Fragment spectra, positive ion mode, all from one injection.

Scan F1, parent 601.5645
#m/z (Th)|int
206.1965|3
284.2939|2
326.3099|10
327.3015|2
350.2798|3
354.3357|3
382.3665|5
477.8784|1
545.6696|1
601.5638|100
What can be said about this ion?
The ion is C37H74N2NaO2+. Another ion of the same compound would help confirm this. tR 206 s.

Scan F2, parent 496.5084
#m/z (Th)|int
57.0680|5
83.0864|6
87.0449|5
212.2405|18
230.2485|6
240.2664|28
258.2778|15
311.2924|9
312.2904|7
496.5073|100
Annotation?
Likely formula C32H65NO2 ([M+H]+, ion C32H66NO2+). Likely class: Fatty Acyls. Estimated probability 0.83. tR 206 s.
Fragment ions: 83.0864: C6H11+; 87.0449: C4H7O2+; 230.2485: C14H32NO+; 240.2664: C16H34N+; 258.2778: C16H36NO+; 311.2924: C20H39O2+; 312.2904: C19H38NO2+; 496.5073: C32H66NO2+ (precursor)

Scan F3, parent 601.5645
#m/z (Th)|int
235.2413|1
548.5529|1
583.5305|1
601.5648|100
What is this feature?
Likely formula C37H74N2O2 ([M+Na]+, ion C37H74N2NaO2+). Likely class: Fatty Acyls. Another ion of the same compound would help confirm this. Estimated probability 0.86. tR 207 s.
Fragment ions: 235.2413: C17H31+; 601.5648: C37H74N2NaO2+ (precursor)

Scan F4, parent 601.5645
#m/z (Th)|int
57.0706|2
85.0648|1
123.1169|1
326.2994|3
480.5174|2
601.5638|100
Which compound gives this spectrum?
The ion is C37H74N2NaO2+. Another ion of the same compound would help confirm this. tR 207 s.

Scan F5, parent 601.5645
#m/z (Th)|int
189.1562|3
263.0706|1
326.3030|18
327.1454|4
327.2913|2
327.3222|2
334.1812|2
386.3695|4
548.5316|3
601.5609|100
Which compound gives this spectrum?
Likely formula C37H74N2O2 ([M+Na]+, ion C37H74N2NaO2+). Another ion of the same compound would help confirm this. Estimated probability 0.88. tR 207 s.
Fragment ions: 326.3030: C20H40NO2+; 327.3222: C21H43O2+; 548.5316: C34H71NNaO2+; 601.5609: C37H74N2NaO2+ (precursor)

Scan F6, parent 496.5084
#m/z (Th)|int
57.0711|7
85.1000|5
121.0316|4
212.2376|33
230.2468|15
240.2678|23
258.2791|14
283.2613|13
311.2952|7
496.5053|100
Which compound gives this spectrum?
Likely formula C32H65NO2 ([M+H]+, ion C32H66NO2+). Estimated probability 0.85. tR 207 s.
Fragment ions: 57.0711: C4H9+; 85.1000: C6H13+; 212.2376: C14H30N+; 230.2468: C14H32NO+; 240.2678: C16H34N+; 258.2791: C16H36NO+; 283.2613: C18H35O2+; 311.2952: C20H39O2+; 496.5053: C32H66NO2+ (precursor)

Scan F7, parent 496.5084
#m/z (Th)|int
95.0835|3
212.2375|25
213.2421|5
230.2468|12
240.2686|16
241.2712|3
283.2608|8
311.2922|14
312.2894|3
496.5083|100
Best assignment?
Likely formula C32H65NO2 ([M+H]+, ion C32H66NO2+). Likely class: Fatty Acyls. Estimated probability 0.85. tR 209 s.
Fragment ions: 212.2375: C14H30N+; 230.2468: C14H32NO+; 240.2686: C16H34N+; 283.2608: C18H35O2+; 311.2922: C20H39O2+; 312.2894: C19H38NO2+; 496.5083: C32H66NO2+ (precursor)

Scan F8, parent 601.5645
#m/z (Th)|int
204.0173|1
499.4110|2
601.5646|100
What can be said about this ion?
The ion is C37H74N2NaO2+. Another ion of the same compound would help confirm this. tR 209 s.

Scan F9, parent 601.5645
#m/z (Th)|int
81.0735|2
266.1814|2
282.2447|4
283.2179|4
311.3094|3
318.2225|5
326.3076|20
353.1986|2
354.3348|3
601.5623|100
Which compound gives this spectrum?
Likely formula C37H74N2O2 ([M+Na]+, ion C37H74N2NaO2+). Another ion of the same compound would help confirm this. Estimated probability 0.89. tR 209 s.
Fragment ions: 282.2447: C17H32NO2+; 326.3076: C20H40NO2+; 354.3348: C22H44NO2+; 601.5623: C37H74N2NaO2+ (precursor)

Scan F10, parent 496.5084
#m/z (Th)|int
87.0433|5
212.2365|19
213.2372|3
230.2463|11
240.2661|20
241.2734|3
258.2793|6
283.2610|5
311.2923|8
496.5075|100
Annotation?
Likely formula C32H65NO2 ([M+H]+, ion C32H66NO2+). Estimated probability 0.86. tR 210 s.
Fragment ions: 87.0433: C4H7O2+; 212.2365: C14H30N+; 230.2463: C14H32NO+; 240.2661: C16H34N+; 258.2793: C16H36NO+; 283.2610: C18H35O2+; 311.2923: C20H39O2+; 496.5075: C32H66NO2+ (precursor)

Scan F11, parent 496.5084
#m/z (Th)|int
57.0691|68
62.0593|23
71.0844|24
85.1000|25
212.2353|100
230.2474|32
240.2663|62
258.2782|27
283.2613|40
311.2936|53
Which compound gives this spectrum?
Likely formula C32H65NO2 ([M+H]+, ion C32H66NO2+). This scan alone may not settle the call. Estimated probability 0.81. tR 210 s.
Fragment ions: 57.0691: C4H9+; 62.0593: C2H8NO+; 71.0844: C5H11+; 85.1000: C6H13+; 212.2353: C14H30N+; 230.2474: C14H32NO+; 240.2663: C16H34N+; 258.2782: C16H36NO+; 283.2613: C18H35O2+; 311.2936: C20H39O2+

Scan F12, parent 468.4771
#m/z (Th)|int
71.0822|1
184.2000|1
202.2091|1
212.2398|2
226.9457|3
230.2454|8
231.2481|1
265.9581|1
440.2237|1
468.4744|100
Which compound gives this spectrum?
Ion formula probably C30H62NO2+. tR 211 s.

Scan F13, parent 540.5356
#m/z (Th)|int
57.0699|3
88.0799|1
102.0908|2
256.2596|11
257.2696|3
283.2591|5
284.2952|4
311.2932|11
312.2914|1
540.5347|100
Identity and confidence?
The ion is C34H70NO3+. This scan alone may not settle the call. Estimated probability 0.93. tR 212 s.
Fragment ions: 57.0699: C4H9+; 102.0908: C5H12NO+; 284.2952: C18H38NO+; 311.2932: C20H39O2+; 312.2914: C19H38NO2+; 540.5347: C34H70NO3+ (precursor)

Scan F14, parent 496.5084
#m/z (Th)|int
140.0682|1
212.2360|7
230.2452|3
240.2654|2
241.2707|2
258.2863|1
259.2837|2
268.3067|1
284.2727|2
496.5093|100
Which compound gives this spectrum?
Ion formula probably C32H66NO2+. Estimated probability 0.54. tR 214 s.
Fragment ions: 212.2360: C14H30N+; 230.2452: C14H32NO+; 240.2654: C16H34N+; 496.5093: C32H66NO2+ (precursor)
Structure candidates for C32H65NO2 [M+H]+, most likely first: N-(1-hydroxyhexadecan-2-yl)hexadecanamide, CCCCCCCCCCCCCCCC(=O)NC(CO)CCCCCCCCCCCCCC, p=13%; not listed, p=87%

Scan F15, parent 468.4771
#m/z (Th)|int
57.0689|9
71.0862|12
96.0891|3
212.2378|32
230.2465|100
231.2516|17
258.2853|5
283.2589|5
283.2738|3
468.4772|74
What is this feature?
Likely formula C30H61NO2 ([M+H]+, ion C30H62NO2+). This scan alone may not settle the call. Estimated probability 0.91. tR 214 s.
Fragment ions: 57.0689: C4H9+; 71.0862: C5H11+; 212.2378: C14H30N+; 230.2465: C14H32NO+; 468.4772: C30H62NO2+ (precursor)

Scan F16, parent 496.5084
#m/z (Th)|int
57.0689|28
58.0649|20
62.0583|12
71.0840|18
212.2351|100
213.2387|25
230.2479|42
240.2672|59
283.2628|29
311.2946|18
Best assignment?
Ion formula probably C32H66NO2+. Estimated probability 0.64. tR 215 s.
Fragment ions: 57.0689: C4H9+; 58.0649: C3H8N+; 62.0583: C2H8NO+; 71.0840: C5H11+; 212.2351: C14H30N+; 230.2479: C14H32NO+; 240.2672: C16H34N+; 283.2628: C18H35O2+; 311.2946: C20H39O2+

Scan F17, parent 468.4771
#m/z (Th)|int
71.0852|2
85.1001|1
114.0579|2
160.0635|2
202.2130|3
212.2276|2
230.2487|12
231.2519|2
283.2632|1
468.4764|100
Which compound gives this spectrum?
Likely formula C30H61NO2 ([M+H]+, ion C30H62NO2+). This scan alone may not settle the call. Estimated probability 0.91. tR 215 s.
Fragment ions: 71.0852: C5H11+; 85.1001: C6H13+; 230.2487: C14H32NO+; 283.2632: C18H35O2+; 468.4764: C30H62NO2+ (precursor)

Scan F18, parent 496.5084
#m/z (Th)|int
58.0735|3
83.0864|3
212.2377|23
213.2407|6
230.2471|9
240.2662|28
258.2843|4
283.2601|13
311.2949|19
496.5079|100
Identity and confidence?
Likely formula C32H65NO2 ([M+H]+, ion C32H66NO2+). Estimated probability 0.84. tR 218 s.
Fragment ions: 83.0864: C6H11+; 212.2377: C14H30N+; 230.2471: C14H32NO+; 240.2662: C16H34N+; 283.2601: C18H35O2+; 311.2949: C20H39O2+; 496.5079: C32H66NO2+ (precursor)

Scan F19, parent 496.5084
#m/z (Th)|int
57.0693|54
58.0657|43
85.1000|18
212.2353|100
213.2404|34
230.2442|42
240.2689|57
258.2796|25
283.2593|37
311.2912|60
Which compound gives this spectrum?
Likely formula C32H65NO2 ([M+H]+, ion C32H66NO2+). Likely class: Fatty Acyls. This scan alone may not settle the call. Estimated probability 0.81. tR 218 s.
Fragment ions: 57.0693: C4H9+; 58.0657: C3H8N+; 85.1000: C6H13+; 212.2353: C14H30N+; 240.2689: C16H34N+; 258.2796: C16H36NO+; 311.2912: C20H39O2+

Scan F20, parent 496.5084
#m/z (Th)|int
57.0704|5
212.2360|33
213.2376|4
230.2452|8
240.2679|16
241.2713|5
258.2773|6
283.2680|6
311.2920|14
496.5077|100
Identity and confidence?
Likely formula C32H65NO2 ([M+H]+, ion C32H66NO2+). Estimated probability 0.84. tR 220 s.
Fragment ions: 57.0704: C4H9+; 212.2360: C14H30N+; 230.2452: C14H32NO+; 240.2679: C16H34N+; 258.2773: C16H36NO+; 311.2920: C20H39O2+; 496.5077: C32H66NO2+ (precursor)

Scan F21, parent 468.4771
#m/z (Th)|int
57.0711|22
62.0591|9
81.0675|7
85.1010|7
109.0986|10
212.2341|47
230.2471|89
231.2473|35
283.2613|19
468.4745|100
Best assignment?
Likely formula C30H61NO2 ([M+H]+, ion C30H62NO2+). This scan alone may not settle the call. Estimated probability 0.91. tR 220 s.
Fragment ions: 57.0711: C4H9+; 62.0591: C2H8NO+; 85.1010: C6H13+; 230.2471: C14H32NO+; 283.2613: C18H35O2+; 468.4745: C30H62NO2+ (precursor)

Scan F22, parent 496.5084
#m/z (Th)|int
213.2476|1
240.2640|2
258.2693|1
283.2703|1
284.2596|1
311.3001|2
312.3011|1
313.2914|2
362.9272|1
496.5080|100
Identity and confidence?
Ion formula probably C32H66NO2+. This scan alone may not settle the call. tR 221 s.

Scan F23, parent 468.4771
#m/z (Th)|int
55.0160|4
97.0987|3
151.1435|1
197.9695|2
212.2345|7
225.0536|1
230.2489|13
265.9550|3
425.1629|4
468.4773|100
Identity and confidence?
Ion formula probably C30H62NO2+. Estimated probability 0.66. tR 222 s.
Fragment ions: 55.0160: C3H3O+; 212.2345: C14H30N+; 230.2489: C14H32NO+; 468.4773: C30H62NO2+ (precursor)

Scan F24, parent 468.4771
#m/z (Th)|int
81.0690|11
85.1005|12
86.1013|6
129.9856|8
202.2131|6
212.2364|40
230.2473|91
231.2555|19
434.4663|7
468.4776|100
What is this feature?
Likely formula C30H61NO2 ([M+H]+, ion C30H62NO2+). Estimated probability 0.89. tR 222 s.
Fragment ions: 81.0690: C6H9+; 85.1005: C6H13+; 212.2364: C14H30N+; 230.2473: C14H32NO+; 468.4776: C30H62NO2+ (precursor)

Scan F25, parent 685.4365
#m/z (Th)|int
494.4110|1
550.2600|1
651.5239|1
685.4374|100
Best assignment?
The ion is C42H63NaO4P+. Another ion of the same compound would help confirm this. tR 223 s.

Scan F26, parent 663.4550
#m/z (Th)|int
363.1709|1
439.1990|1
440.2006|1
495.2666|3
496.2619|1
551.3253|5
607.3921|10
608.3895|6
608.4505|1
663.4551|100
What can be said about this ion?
[M+H]+ of C42H63O4P, probably Tris(2,4-di-tert-butylphenyl)phosphate, CC(C)(C)c1ccc(OP(=O)(Oc2ccc(C(C)(C)C)cc2C(C)(C)C)Oc2ccc(C(C)(C)C)cc2C(C)(C)C)c(C(C)(C)C)c1. Estimated probability 0.87. tR 223 s.
Fragment ions: 439.1990: C26H32O4P+; 495.2666: C30H40O4P+; 551.3253: C34H48O4P+; 607.3921: C38H56O4P+; 663.4551: C42H64O4P+ (precursor)
Structure candidates for C42H63O4P [M+H]+, most likely first: Tris(2,4-di-tert-butylphenyl)phosphate, CC(C)(C)c1ccc(OP(=O)(Oc2ccc(C(C)(C)C)cc2C(C)(C)C)Oc2ccc(C(C)(C)C)cc2C(C)(C)C)c(C(C)(C)C)c1, p=87%; not listed, p=13%

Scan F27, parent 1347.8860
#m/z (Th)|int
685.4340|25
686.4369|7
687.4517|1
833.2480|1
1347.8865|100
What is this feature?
The ion is C84H126NaO8P2+. Another ion of the same compound would help confirm this. tR 223 s.

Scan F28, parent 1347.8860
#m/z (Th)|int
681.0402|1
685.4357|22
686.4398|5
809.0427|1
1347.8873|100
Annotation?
The ion is C84H126NaO8P2+. Another ion of the same compound would help confirm this. tR 224 s.

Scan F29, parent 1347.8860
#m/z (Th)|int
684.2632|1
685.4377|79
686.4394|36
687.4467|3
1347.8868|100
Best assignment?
The ion is C84H126NaO8P2+. Another ion of the same compound would help confirm this. Some main peaks are unassigned, so the spectrum may be mixed. tR 224 s.

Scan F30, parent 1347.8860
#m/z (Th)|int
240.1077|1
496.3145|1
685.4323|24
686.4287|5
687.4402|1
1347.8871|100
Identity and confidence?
The ion is C84H126NaO8P2+. Another ion of the same compound would help confirm this. tR 225 s.

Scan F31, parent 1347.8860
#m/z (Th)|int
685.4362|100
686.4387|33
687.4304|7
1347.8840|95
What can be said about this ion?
The ion is C84H126NaO8P2+. Another ion of the same compound would help confirm this. Some main peaks are unassigned, so the spectrum may be mixed. tR 225 s.

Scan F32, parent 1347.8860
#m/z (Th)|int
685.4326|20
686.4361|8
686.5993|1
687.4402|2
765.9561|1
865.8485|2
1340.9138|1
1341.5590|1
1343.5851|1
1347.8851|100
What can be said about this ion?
The ion is C84H126NaO8P2+. Another ion of the same compound would help confirm this. tR 226 s.

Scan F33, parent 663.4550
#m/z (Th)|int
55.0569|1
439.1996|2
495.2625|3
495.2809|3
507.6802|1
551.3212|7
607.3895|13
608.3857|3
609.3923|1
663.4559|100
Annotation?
Likely formula C42H63O4P ([M+H]+, ion C42H64O4P+). This scan alone may not settle the call. Estimated probability 0.76. tR 227 s.
Fragment ions: 439.1996: C26H32O4P+; 495.2625: C30H40O4P+; 551.3212: C34H48O4P+; 607.3895: C38H56O4P+; 663.4559: C42H64O4P+ (precursor)
Structure candidates for C42H63O4P [M+H]+, most likely first: Tris(2,4-di-tert-butylphenyl)phosphate, CC(C)(C)c1ccc(OP(=O)(Oc2ccc(C(C)(C)C)cc2C(C)(C)C)Oc2ccc(C(C)(C)C)cc2C(C)(C)C)c(C(C)(C)C)c1, p=13%; not listed, p=87%

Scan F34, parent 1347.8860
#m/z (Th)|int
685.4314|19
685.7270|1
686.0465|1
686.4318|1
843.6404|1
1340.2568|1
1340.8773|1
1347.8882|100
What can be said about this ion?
The ion is C84H126NaO8P2+. Another ion of the same compound would help confirm this. tR 228 s.

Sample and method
Species: Antarctic bacteria
MS platform: Agilent QTOF
Sample metadata: treatment: untreated control; medium: ISP2
Data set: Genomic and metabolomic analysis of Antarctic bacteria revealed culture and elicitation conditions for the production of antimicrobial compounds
